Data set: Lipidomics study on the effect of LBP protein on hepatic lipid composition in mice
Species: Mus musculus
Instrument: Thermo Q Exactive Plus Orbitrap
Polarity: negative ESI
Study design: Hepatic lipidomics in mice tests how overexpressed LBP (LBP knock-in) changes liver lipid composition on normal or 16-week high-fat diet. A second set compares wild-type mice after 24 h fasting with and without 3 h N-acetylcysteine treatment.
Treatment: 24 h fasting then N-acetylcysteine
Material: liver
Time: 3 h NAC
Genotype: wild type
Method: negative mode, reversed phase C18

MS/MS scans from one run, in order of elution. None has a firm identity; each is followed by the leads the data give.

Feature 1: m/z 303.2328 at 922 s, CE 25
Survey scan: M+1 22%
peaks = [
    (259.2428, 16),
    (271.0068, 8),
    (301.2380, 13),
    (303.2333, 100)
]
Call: Tentative composition C20H31O2-. May be an in-source fragment.

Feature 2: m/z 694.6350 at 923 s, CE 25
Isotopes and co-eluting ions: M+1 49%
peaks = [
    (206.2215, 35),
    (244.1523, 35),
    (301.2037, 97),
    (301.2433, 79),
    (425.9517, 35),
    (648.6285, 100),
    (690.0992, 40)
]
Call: The ion is C43H84NO5-.

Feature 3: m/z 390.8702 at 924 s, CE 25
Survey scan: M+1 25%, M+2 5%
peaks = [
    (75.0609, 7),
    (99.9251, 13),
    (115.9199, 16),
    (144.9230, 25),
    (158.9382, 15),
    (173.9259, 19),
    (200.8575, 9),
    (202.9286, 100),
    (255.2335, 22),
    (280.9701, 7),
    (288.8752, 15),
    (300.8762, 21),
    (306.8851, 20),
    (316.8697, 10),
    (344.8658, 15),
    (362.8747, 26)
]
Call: Likely inorganic or metal-containing ion. (p = 0.80)

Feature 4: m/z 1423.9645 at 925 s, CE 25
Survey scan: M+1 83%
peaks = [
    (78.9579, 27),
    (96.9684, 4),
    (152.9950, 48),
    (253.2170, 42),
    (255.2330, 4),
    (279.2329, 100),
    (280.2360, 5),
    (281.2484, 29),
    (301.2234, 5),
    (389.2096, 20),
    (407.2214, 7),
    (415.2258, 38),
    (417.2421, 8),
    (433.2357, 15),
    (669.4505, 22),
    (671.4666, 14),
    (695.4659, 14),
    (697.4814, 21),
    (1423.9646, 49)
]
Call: Tentative composition C79H141O17P2-. (p = 0.72).
Fragment ions: 152.9950: C3H6O5P- | 253.2170: C16H29O2- | 279.2329: C18H31O2- | 281.2484: C18H33O2- | 389.2096: C19H34O6P- | 407.2214: C26H31O4- | 415.2258: C21H36O6P- | 417.2421: C28H33O3- | 433.2357: C21H38O7P- | 1423.9646: C79H141O17P2- precursor

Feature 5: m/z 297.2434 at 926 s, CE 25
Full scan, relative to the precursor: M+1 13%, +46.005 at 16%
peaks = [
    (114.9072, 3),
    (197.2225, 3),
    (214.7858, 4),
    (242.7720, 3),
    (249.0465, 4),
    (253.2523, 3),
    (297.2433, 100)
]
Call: Tentative composition C18H33O3-. This scan alone may not settle the call.

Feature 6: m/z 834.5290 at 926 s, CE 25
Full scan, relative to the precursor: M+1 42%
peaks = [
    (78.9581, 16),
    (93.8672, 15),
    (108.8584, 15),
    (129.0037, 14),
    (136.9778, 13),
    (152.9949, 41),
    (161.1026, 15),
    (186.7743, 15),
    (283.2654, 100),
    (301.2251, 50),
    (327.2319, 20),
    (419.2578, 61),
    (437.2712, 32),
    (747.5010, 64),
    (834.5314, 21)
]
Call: The ion is C46H77NO10P-.

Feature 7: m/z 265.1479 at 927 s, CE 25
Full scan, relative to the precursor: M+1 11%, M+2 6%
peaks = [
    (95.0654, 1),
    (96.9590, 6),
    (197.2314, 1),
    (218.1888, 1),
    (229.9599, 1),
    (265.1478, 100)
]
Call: Tentative composition C12H25O4S-. (p = 0.51).
Ranked candidates for C12H26O4S [M-H]-: Dodecyl sulfate, CCCCCCCCCCCCOS(=O)(=O)O 0.27 | other 0.73
Fragment ions: 96.9590: HO4S- | 265.1478: C12H25O4S- precursor

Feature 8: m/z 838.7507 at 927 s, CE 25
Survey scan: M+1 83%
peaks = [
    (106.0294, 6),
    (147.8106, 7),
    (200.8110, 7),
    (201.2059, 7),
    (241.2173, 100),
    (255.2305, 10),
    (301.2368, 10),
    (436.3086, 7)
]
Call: Likely formula C50H99NO5 ([M+HCOO]-, ion C51H100NO7-). Likely class: Fatty Acyls. This scan alone may not settle the call. (p = 0.90).
Ranked candidates for C50H99NO5 [M+HCOO]-: CCCCCCCCCCCCCCCC(O)C(CO)NC(=O)CC(CCCCCCCCCCCCCC)OC(=O)CCCCCCCCCCCCCC 0.17 | CCCCCCCCCCCCCCCC(CC(=O)NC(CO)C(O)CCCCCCCCCCCCCC)OC(=O)CCCCCCCCCCCCCC 0.06 | CCCCCCCCCCCCCCCCC(O)C(CO)NC(=O)CC(CCCCCCCCCCCCC)OC(=O)CCCCCCCCCCCCCC 0.05 | other 0.72
Fragment ions: 106.0294: C6H4NO- | 241.2173: C15H29O2-

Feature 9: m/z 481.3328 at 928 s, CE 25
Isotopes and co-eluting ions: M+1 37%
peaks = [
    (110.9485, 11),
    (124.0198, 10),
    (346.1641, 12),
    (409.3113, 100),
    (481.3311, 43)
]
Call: Tentative composition C31H45O4-. (p = 0.88).
Ranked candidates for C31H46O4 [M-H]-: Poricoic acid C, C=C(CCC(C(=O)O)C1CCC2(C)C3=CCC(C(=C)C)C(C)(CCC(=O)O)C3=CCC12C)C(C)C 0.27 | other 0.73
Fragment ions: 409.3113: C28H41O2- | 481.3311: C31H45O4- precursor

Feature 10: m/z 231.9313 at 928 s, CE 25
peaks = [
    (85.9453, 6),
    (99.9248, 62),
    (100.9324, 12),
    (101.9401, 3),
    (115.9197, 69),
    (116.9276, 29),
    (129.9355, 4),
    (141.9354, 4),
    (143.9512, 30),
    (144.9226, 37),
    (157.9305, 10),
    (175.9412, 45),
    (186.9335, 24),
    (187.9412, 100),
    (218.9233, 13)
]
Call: Likely inorganic or metal-containing ion. (p = 0.80)

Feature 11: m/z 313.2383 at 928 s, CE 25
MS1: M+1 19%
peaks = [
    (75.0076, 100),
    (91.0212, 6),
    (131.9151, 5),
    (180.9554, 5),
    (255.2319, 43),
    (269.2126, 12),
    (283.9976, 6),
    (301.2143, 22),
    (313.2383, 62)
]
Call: Likely formula C18H34O4 ([M-H]-, ion C18H33O4-).

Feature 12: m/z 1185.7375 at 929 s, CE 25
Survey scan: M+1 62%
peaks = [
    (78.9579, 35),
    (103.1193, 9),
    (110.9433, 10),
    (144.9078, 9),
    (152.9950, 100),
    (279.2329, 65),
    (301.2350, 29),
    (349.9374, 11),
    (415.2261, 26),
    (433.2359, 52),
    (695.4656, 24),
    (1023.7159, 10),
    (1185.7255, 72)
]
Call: Likely formula C63H112O16P2 ([M-H]-, ion C63H111O16P2-). (p = 0.73).
Ranked candidates for C63H112O16P2 [M-H]-: CCCCCC=CCC=CCCCCCCCC(=O)OCC(O)COP(=O)(O)OCC(O)COP(=O)(O)OCC(COC(=O)CCCCCCCC=CCC=CCCCCC)OC(=O)CCCCCCCC=CCC=CCCCCC 0.43 | 1,2,2'-trilinoleoyl-,1'-monolysocardiolipin, CCCCCC=CCC=CCCCCCCCC(=O)OCC(COP(=O)(O)OCC(O)COP(=O)(O)OCC(CO)OC(=O)CCCCCCCC=CCC=CCCCCC)OC(=O)CCCCCCCC=CCC=CCCCCC 0.15 | other 0.42
Fragment ions: 152.9950: C3H6O5P- | 279.2329: C18H31O2- | 415.2261: C21H36O6P- | 433.2359: C21H38O7P- | 695.4656: C39H68O8P- | 1185.7255: C63H111O16P2- precursor

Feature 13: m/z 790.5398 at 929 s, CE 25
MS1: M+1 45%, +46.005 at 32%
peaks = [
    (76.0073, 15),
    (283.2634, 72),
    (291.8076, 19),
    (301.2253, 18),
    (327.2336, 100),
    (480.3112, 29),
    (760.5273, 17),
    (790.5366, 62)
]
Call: Likely formula C45H78NO8P ([M-H]-, ion C45H77NO8P-). Likely class: Glycerophospholipids. (p = 0.98).
Fragment ions: 283.2634: C18H35O2- | 480.3112: C30H42NO4- | 760.5273: C44H75NO7P- | 790.5366: C45H77NO8P- precursor

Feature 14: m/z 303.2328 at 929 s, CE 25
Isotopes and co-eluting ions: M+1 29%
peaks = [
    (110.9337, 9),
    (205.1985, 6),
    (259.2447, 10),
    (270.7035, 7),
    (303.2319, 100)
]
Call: Tentative composition C20H31O2-. This scan alone may not settle the call.

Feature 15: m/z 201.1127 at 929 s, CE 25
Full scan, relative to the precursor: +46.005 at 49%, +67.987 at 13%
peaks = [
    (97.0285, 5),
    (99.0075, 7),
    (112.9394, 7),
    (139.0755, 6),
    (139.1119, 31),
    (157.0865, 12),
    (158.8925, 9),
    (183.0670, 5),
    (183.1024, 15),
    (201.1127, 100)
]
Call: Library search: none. No confident formula. Precursor loses H2O to 183.1024.

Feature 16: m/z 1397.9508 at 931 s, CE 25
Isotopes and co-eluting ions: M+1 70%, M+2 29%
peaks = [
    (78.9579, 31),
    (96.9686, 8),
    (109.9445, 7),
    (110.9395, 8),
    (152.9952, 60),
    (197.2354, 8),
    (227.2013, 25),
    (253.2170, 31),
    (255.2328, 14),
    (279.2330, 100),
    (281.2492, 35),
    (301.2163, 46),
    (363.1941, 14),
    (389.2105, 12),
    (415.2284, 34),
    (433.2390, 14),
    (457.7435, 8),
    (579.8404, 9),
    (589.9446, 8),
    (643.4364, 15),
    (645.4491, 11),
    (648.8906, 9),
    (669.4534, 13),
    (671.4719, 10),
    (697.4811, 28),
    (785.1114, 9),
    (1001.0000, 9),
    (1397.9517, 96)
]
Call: Tentatively the lipid CL 68:5 (C77H140O17P2, [M-H]-). (p = 0.52).
Fragment ions: 96.9686: H2O4P- | 152.9952: C3H6O5P- | 227.2013: C14H27O2- | 253.2170: C16H29O2- | 255.2328: C16H31O2- | 279.2330: C18H31O2- | 281.2492: C18H33O2- | 301.2163: C20H29O2- | 363.1941: C17H32O6P- | 389.2105: C19H34O6P- | 415.2284: C28H31O3- | 433.2390: C28H33O4- | 1397.9517: C77H139O17P2- precursor

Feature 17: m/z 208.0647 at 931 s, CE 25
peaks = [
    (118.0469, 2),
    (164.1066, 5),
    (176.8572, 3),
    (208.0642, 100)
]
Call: Tentative composition C7H14NO4S-. This scan alone may not settle the call.

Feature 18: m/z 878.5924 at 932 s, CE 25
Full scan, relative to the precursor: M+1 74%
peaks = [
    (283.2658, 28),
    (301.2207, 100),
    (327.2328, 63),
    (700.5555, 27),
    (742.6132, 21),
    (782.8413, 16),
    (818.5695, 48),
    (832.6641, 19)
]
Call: The ion is C49H85NO10P-.

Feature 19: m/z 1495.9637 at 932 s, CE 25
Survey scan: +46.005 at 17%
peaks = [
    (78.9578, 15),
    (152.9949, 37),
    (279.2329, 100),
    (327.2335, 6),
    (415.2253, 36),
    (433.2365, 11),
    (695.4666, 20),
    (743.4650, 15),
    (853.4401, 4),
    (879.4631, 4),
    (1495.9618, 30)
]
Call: Likely formula C85H142O17P2 ([M-H]-, ion C85H141O17P2-). Likely class: Glycerophospholipids. (p = 0.77).
Fragment ions: 152.9949: C3H6O5P- | 279.2329: C18H31O2- | 327.2335: C22H31O2- | 415.2253: C21H36O6P- | 433.2365: C21H38O7P- | 1495.9618: C85H141O17P2- precursor
